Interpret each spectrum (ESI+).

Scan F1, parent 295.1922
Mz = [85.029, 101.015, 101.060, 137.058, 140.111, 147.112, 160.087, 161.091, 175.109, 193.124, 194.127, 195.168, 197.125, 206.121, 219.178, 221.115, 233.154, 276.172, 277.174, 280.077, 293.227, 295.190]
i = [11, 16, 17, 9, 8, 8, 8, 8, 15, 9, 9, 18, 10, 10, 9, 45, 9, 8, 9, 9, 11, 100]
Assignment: The ion is C17H27O4+. This scan alone may not settle the call. Elutes at 5.1 min.

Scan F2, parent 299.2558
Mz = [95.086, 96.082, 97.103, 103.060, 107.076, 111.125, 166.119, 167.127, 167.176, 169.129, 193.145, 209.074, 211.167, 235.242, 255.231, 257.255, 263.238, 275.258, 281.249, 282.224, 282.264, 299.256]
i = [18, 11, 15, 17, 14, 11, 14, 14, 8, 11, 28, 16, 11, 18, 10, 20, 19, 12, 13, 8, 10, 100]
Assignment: Best ion formula, uncertain: C18H35O3+. This scan alone may not settle the call. Elutes at 6.5 min.

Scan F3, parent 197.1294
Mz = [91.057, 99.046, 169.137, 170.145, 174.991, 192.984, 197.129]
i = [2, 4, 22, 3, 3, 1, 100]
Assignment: Best ion formula, uncertain: C10H17N2O2+. This scan alone may not settle the call. Elutes at 5.8 min.

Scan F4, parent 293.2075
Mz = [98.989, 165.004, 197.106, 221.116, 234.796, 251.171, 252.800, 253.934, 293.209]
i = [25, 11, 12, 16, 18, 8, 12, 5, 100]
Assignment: Best ion formula, uncertain: C18H29O3+. This scan alone may not settle the call. Elutes at 6.0 min.

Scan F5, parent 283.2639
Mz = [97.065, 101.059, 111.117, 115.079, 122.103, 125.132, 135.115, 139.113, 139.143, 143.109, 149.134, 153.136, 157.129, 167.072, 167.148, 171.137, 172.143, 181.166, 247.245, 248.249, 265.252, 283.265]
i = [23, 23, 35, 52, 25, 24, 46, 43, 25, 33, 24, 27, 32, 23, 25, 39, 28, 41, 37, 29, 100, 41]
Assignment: A weak lead: FA 18:1, C18H34O2, [M+H]+. Much of the strong signal is not assigned to this ion. Elutes at 6.4 min.

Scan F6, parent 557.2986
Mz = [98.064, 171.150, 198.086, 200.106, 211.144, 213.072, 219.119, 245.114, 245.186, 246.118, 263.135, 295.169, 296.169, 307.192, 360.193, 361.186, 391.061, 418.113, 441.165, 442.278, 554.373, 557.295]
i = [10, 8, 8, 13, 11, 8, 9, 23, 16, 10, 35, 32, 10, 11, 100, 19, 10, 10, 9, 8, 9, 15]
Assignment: Ion C29H41N4O7+, likely [M+H]+ of C29H40N4O7; structure open. This scan alone may not settle the call. Elutes at 4.6 min.
Annotated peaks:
- 171.150: C9H19N2O+
- 198.086: C8H12N3O3+
- 200.106: C13H14NO+
- 211.144: C11H19N2O2+
- 245.186: C12H25N2O3+
- 263.135: C9H19N4O5+
- 295.169: C20H23O2+
- 296.169: C12H26NO7+
- 441.165: C23H25N2O7+ (loss of C6H16N2)
- 557.295: C29H41N4O7+ precursor

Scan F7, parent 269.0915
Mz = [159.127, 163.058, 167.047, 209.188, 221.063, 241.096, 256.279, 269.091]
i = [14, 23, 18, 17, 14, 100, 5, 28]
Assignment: Best ion formula, uncertain: C15H13N2O3+. Elutes at 4.5 min.
Annotated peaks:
- 167.047: C12H7O+ (loss of C3H6N2O2)
- 241.096: C14H13N2O2+ (loss of CO)
- 269.091: C15H13N2O3+ precursor
Chance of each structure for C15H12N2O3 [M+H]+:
- COc1ccc2nc3c(C=O)cn(C)c(=O)c3cc2c1 (0.12)
- other (0.88)

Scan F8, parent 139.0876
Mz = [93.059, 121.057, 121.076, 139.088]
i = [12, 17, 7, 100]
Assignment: Ion C7H11N2O+, likely [M+H]+ of C7H10N2O; structure open. This scan alone may not settle the call. Elutes at 6.4 min.
Annotated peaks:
- 121.076: C7H9N2+ (loss of H2O)
- 139.088: C7H11N2O+ precursor
Chance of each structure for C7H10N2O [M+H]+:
- 3-(2-methyl-1H-imidazol-5-yl)prop-2-en-1-ol, Cc1ncc(C=CCO)[nH]1 (0.26)
- 4,4a,5,8-tetrahydro-2H-pyrido[2,3-d][1,3]oxazine, C1=CNC2=NCOCC2C1 (0.06)
- (5,6-dimethylpyrimidin-4-yl)methanol, Cc1ncnc(CO)c1C (0.03)
- other (0.65)

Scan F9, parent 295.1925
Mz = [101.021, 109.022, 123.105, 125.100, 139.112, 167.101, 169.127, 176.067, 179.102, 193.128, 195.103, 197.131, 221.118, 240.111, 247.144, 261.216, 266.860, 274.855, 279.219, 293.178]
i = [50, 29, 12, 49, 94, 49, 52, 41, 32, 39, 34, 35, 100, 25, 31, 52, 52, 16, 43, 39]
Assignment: Best ion formula, uncertain: C17H27O4+. This scan alone may not settle the call. Elutes at 5.1 min.

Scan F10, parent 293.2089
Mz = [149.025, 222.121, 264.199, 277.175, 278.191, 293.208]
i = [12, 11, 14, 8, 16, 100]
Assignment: Best ion formula, uncertain: C18H29O3+. This scan alone may not settle the call. Elutes at 6.0 min.

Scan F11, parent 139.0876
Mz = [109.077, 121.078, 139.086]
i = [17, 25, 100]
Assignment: The ion is C7H11N2O+. This scan alone may not settle the call. Elutes at 6.4 min.

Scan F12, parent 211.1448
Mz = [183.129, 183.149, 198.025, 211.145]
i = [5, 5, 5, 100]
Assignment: The ion is C11H19N2O2+. This scan alone may not settle the call. Elutes at 6.4 min.

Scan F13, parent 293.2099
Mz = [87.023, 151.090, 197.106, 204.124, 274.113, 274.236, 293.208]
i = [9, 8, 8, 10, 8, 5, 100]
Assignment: Best ion formula, uncertain: C18H29O3+. This scan alone may not settle the call. Elutes at 5.9 min.

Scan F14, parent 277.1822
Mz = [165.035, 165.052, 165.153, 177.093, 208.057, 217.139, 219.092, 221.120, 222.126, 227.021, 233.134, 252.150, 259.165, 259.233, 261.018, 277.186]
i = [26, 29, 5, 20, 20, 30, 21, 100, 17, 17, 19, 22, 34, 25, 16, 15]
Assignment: Best ion formula, uncertain: C17H25O3+. This scan alone may not settle the call. Much of the strong signal is not assigned to this ion. Elutes at 5.6 min.

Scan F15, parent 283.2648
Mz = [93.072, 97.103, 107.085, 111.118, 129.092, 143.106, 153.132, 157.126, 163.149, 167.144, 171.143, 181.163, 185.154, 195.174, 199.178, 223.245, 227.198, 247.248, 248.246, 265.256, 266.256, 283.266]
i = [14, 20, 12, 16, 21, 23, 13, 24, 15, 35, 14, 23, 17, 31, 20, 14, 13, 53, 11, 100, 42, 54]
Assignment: Best ion formula, uncertain: C18H35O2+. Elutes at 6.4 min.

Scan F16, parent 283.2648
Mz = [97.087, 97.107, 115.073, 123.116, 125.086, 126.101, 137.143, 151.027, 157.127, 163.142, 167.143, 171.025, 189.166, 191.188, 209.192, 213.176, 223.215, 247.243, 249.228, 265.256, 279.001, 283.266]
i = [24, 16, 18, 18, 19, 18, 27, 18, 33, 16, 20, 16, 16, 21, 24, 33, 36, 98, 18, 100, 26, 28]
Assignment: The ion is C18H35O2+. This scan alone may not settle the call. Much of the strong signal is not assigned to this ion. Elutes at 6.3 min.

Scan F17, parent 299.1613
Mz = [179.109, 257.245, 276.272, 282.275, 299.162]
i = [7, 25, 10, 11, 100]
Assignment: Best ion formula, uncertain: C17H24NaO3+. This ion alone may not settle the call. Elutes at 5.7 min.

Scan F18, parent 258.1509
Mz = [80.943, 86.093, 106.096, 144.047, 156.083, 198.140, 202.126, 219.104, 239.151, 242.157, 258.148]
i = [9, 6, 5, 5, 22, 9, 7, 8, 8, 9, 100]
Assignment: Best ion formula, uncertain: C16H20NO2+. This scan alone may not settle the call. Elutes at 5.5 min.

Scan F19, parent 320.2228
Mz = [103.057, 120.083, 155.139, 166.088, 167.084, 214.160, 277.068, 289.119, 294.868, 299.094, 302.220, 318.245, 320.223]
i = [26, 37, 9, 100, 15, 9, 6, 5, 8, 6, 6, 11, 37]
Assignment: Best ion formula, uncertain: C19H30NO3+. This scan alone may not settle the call. Much of the strong signal is not assigned to this ion. Elutes at 5.7 min.

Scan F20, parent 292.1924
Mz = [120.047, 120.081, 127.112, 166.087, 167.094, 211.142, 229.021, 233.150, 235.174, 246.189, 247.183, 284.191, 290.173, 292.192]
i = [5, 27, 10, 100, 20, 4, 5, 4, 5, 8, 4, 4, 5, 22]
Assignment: Ion C17H26NO3+, likely [M+H]+ of C17H25NO3; structure open. Class: Carboxylic acids and derivatives. This scan alone may not settle the call. Elutes at 5.1 min.
Annotated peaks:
- 120.081: C8H10N+ (loss of C9H16O3)
- 127.112: C8H15O+ (loss of C9H11NO2)
- 166.087: C9H12NO2+ (loss of C8H14O)
- 292.192: C17H26NO3+ precursor
Chance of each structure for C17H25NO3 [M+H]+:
- Phe-C8:0, CCCCCCCC(=O)NC(Cc1ccccc1)C(=O)O (0.17)
- other (0.83)

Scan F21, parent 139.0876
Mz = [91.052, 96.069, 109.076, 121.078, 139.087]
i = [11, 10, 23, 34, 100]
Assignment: The ion is C7H11N2O+. This scan alone may not settle the call. Elutes at 5.3 min.

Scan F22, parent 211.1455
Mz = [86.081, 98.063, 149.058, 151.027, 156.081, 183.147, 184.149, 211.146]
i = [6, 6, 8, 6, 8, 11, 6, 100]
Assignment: Best ion formula, uncertain: C11H19N2O2+. This scan alone may not settle the call. Elutes at 6.5 min.

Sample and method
Source: Staphylococcus hominis
Instrument: maXis
Preparation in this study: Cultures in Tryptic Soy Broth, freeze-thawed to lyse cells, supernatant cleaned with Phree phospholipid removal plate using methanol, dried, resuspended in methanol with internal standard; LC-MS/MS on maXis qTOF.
Material: bacterial culture supernatant extract
Extract: methanol
Setting: healthy human skin isolate
Medium: Tryptic Soy Broth
Title: Staphylococcus healthy skin isolates
